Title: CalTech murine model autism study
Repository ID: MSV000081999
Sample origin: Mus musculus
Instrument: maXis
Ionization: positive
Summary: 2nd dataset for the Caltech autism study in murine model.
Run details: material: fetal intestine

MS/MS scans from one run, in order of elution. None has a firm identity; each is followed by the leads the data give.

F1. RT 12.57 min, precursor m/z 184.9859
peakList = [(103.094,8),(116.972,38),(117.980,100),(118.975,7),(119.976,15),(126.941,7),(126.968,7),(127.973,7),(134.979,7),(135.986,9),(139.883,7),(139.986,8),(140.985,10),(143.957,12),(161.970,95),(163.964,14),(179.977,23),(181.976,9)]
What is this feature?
Reads as inorganic or metal-containing ion.

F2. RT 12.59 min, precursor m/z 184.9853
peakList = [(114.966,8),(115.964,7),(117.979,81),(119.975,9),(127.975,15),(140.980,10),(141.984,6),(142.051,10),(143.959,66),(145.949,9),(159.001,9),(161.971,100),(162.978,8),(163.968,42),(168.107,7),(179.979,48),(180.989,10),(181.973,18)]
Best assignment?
Reads as inorganic or metal-containing ion.

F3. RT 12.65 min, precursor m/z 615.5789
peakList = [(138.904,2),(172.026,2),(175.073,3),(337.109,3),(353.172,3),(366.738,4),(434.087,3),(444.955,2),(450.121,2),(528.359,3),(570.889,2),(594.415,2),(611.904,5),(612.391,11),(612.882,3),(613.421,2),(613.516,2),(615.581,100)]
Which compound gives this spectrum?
Ion formula probably C38H76N2NaO2+. This ion alone may not settle the call.

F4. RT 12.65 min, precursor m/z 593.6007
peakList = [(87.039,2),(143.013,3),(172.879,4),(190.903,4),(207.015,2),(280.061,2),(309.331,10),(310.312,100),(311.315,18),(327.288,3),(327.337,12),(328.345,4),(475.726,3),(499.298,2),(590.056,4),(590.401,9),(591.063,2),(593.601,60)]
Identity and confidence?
Ion C38H77N2O2+, likely [M+H]+ of C38H76N2O2; structure open. This scan alone may not settle the call.
Assigned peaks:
- 310.312: C20H40NO+
- 327.337: C20H43N2O+
- 593.601: C38H77N2O2+ (precursor)
Ranked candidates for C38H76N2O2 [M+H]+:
- CCCCCCCCCCCCCCCCCC(=O)NCCNC(=O)CCCCCCCCCCCCCCCCC, p=0.33
- CC(C)CCCCCCCCCCCCCCC(=O)NCCNC(=O)CCCCCCCCCCCCCCC(C)C, p=0.04
- other, p=0.63

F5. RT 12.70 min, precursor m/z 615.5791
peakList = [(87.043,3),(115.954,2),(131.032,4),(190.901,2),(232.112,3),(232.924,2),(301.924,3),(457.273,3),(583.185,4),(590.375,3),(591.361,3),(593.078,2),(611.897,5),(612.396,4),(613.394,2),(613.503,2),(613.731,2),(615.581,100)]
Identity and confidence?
Ion formula probably C38H76N2NaO2+. This ion alone may not settle the call.

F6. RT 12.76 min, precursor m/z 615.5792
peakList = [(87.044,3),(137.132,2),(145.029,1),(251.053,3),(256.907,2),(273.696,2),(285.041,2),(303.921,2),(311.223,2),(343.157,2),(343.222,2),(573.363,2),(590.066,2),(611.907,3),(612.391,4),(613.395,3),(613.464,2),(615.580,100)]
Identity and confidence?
Ion formula probably C38H76N2NaO2+. This ion alone may not settle the call.

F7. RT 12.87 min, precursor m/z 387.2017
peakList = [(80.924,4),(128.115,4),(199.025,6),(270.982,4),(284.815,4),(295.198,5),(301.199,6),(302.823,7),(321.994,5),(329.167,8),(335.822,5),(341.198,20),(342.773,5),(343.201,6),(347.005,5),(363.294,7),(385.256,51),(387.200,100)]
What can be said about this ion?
Neutral losses: CH2O2 to 341.198, C3H2O3 to 301.199. No formula scored well. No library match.

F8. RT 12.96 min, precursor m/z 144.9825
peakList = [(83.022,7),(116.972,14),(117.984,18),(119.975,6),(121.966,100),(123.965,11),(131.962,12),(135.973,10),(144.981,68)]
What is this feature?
Reads as inorganic or metal-containing ion. This scan alone may not settle the call.

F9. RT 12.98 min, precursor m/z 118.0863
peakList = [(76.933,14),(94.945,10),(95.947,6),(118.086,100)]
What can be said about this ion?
Ion formula probably C5H12NO2+. This scan alone may not settle the call.

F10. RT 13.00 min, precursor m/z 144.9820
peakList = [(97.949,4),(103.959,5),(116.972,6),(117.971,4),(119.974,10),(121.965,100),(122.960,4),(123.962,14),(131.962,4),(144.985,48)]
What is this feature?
Reads as inorganic or metal-containing ion.

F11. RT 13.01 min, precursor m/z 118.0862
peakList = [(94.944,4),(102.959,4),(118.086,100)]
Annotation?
The ion is C5H12NO2+.

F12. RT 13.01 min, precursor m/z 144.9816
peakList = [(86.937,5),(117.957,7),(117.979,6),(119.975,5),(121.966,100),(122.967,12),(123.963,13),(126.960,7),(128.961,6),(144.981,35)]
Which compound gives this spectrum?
Reads as inorganic or metal-containing ion.

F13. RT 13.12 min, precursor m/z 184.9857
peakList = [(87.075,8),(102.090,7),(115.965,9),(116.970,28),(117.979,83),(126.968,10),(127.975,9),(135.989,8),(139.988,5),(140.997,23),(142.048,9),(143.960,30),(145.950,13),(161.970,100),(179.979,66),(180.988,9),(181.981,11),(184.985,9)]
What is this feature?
Reads as inorganic or metal-containing ion.

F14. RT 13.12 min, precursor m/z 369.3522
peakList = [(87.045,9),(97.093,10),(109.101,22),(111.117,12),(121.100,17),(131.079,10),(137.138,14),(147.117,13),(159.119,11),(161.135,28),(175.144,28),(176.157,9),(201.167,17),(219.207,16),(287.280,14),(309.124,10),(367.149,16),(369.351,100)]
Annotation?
The ion is C27H45+. This scan alone may not settle the call.

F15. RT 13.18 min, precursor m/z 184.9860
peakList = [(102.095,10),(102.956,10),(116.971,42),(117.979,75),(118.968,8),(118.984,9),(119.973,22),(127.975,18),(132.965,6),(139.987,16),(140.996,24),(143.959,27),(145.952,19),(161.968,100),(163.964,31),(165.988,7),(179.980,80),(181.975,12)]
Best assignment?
Reads as inorganic or metal-containing ion.

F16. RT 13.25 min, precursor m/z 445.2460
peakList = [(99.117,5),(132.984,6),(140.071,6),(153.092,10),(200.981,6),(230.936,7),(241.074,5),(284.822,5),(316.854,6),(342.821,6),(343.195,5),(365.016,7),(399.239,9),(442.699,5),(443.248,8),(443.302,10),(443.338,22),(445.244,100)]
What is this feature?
Neutral losses: CH2O2 to 399.239. No formula scored well. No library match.

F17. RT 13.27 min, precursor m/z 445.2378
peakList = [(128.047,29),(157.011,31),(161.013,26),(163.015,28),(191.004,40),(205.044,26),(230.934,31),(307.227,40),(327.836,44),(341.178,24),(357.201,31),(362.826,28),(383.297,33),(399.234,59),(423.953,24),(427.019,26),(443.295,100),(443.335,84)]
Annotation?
Neutral losses: CH2O2 to 399.234. No formula scored well. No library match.

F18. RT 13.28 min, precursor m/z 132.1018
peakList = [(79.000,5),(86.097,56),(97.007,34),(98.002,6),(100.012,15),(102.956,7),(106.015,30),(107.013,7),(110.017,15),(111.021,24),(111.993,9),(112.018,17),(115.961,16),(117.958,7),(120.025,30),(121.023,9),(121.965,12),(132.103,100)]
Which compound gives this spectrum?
Neutral losses: CH2O2 to 86.097. No formula scored well. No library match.

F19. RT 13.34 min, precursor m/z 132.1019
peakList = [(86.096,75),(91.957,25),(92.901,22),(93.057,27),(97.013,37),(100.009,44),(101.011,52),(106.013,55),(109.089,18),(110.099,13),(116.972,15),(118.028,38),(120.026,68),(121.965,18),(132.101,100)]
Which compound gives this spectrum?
Ion C6H14NO2+, likely [M+H]+ of C6H13NO2; structure open. Much of the strong signal is not assigned to this ion.

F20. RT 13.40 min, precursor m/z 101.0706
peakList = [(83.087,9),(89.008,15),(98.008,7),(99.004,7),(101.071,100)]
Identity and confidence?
Ion formula probably C4H9N2O+.

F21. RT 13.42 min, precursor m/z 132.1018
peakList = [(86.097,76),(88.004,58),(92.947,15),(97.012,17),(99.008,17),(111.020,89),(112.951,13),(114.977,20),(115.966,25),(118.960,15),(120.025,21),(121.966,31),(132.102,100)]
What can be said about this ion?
Ion C6H14NO2+, likely [M+H]+ of C6H13NO2; structure open. Much of the strong signal is not assigned to this ion.

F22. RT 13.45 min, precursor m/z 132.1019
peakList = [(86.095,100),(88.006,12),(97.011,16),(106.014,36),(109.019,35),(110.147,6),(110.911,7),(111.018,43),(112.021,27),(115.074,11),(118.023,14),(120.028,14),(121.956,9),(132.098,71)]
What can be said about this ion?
Neutral losses: NH3 to 115.074. No formula scored well. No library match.

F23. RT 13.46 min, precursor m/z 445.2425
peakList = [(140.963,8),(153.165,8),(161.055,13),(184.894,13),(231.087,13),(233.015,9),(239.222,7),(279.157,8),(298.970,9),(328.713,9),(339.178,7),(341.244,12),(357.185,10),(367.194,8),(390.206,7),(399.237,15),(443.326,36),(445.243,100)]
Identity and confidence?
Neutral losses: CH2O2 to 399.237, C6H6 to 367.194. No formula scored well. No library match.

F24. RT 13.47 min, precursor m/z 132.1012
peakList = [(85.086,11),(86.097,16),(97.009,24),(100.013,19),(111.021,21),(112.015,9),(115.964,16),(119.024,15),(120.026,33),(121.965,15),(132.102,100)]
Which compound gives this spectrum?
Ion formula probably C6H14NO2+. Much of the strong signal is not assigned to this ion.

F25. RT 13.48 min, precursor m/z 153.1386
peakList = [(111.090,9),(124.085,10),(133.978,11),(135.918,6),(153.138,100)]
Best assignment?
Ion formula probably C9H17N2+.
